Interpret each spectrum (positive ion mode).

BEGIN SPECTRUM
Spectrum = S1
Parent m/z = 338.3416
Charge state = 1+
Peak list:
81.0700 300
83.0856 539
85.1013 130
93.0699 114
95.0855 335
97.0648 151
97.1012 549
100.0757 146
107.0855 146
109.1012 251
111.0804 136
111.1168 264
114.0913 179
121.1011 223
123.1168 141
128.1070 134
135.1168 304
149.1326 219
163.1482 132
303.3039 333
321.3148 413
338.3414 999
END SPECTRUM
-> Ion C22H44NO+, likely [M+H]+ of C22H43NO; structure open. Likely class: Fatty Acyls. Estimated probability 0.98. Retention 6.2 min.
Peaks:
- m/z 81.0700 C6H9+
- m/z 83.0856 C6H11+
- m/z 85.1013 C6H13+
- m/z 93.0699 C7H9+
- m/z 95.0855 C7H11+
- m/z 97.0648 C6H9O+
- m/z 97.1012 C7H13+
- m/z 100.0757 C5H10NO+
- m/z 107.0855 C8H11+
- m/z 109.1012 C8H13+
- m/z 111.0804 C7H11O+
- m/z 111.1168 C8H15+
- m/z 114.0913 C6H12NO+
- m/z 121.1011 C9H13+
- m/z 123.1168 C9H15+
- m/z 128.1070 C7H14NO+
- m/z 135.1168 C10H15+
- m/z 149.1326 C11H17+ (loss of C11H27NO)
- m/z 163.1482 C12H19+ (loss of C10H25NO)
- m/z 303.3039 C22H39+ (loss of H2O + NH3)
- m/z 321.3148 C22H41O+ (loss of NH3)
- m/z 338.3414 C22H44NO+ precursor

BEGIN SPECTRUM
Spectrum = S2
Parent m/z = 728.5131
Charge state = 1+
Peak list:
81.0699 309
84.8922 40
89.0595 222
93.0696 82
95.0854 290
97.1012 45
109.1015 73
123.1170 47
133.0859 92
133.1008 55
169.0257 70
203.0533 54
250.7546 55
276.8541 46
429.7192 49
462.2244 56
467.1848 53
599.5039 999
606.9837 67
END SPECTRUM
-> Best ion formula, uncertain: C40H73NO8P+. The selected precursor is its M+2 isotope peak. Estimated probability 0.58. Retention 6.2 min.

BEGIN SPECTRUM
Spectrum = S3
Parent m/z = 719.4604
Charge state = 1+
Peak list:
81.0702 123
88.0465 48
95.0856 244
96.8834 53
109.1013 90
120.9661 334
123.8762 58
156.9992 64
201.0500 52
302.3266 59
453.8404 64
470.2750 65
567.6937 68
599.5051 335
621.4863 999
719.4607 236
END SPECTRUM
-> Likely the lipid PA 36:4 (C39H69O8P, [M+Na]+). Another ion of the same compound would help confirm this. Estimated probability 0.81. Retention 6.2 min.
Peaks:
- m/z 81.0702 C6H9+
- m/z 95.0856 C7H11+
- m/z 109.1013 C8H13+
- m/z 621.4863 C39H66NaO4+ (loss of H3PO4)
- m/z 719.4607 C39H69NaO8P+ precursor

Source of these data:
Organism: Zea mays, Bacillus subtilis
Instrument: Q-Exactive
Preparation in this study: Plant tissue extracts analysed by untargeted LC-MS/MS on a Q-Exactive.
Material: root
Time: time point T4
Project: Corn Time Laps II
MassIVE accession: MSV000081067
